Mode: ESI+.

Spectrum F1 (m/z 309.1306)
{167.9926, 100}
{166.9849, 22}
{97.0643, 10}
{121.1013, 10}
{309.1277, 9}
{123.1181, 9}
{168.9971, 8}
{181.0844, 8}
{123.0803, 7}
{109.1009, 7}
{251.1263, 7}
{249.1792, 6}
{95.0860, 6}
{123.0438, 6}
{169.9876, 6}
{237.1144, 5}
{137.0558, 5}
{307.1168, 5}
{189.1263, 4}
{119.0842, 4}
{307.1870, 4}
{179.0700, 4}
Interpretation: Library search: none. No confident formula. Fragments with one fitting formula: 121.1013 C9H13+, 109.1009 C8H13+, 97.0643 C6H9O+. Eluted at 503 s.

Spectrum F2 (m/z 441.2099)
{177.0550, 100} "C10H9O3+"
{145.0275, 47} "C9H5O2+"
{308.0685, 21}
{209.0793, 11}
{178.0582, 10}
{422.1581, 10}
{351.0859, 9}
{237.1107, 9}
{439.1801, 8}
{251.1229, 8}
{197.0747, 8}
{137.0607, 8}
{123.0401, 7}
{117.0335, 7} "C8H5O+"
{253.1038, 6} "C11H18NaO5+ loss of C9H16O4"
{239.0904, 6} "C12H15O5+"
{121.0609, 5}
{146.0318, 5}
{223.0913, 5}
{235.1302, 5} "C12H20NaO3+"
{95.0486, 5} "C6H7O+"
{309.0726, 5}
Interpretation: Tentatively (AA-BD)2 linear, O=C(O)CCCCC(=O)OCCCCOC(=O)CCCCC(=O)OCCCCO or a related isomer (C20H34O9, [M+Na]+). This ion alone may not settle the call. Eluted at 317 s.

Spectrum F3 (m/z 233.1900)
{233.1898, 100} "C16H25O+ (precursor)"
{217.1584, 81} "C15H21O+ loss of CH4"
{201.1251, 16}
{218.1631, 15}
{139.0070, 11}
{105.0707, 7} "C8H9+ loss of C8H16O"
{159.1172, 7} "C12H15+ loss of C4H10O"
{161.0988, 7}
{187.1073, 7}
{133.1046, 6}
{191.0686, 6}
{203.1438, 6} "C14H19O+ loss of C2H6"
{117.0736, 5}
{121.1000, 5}
{173.0936, 5}
Interpretation: Ion formula probably C16H25O+. This spectrum alone may not be enough to confirm it. Eluted at 315 s.

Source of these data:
Source given for the study: food metagenome
Mass spectrometer: maXis
Preparation in this study: Ethanol extraction of food and beverage samples; C18 reversed-phase UHPLC; Bruker maXis Impact Q-TOF; positive polarity LC-MS/MS with ramped collision energies.
Method: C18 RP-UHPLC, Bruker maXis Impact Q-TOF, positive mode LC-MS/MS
Material: food and beverage
Extract: ethanol
Data set: Global Foodomics dataset 3500
Tags: food
Accession: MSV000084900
